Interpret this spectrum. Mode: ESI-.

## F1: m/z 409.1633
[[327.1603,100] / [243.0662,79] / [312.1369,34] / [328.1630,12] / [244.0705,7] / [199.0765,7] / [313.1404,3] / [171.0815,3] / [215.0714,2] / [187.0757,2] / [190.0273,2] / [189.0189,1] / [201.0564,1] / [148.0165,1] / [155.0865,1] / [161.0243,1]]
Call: Tentative formulas, best first: C16H29N2O8S- (score 0.10, explains 97%). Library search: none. CE 27.5.

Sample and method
Study organism: Clematis chinensis
Mass spectrometer: Q Exactive
Title: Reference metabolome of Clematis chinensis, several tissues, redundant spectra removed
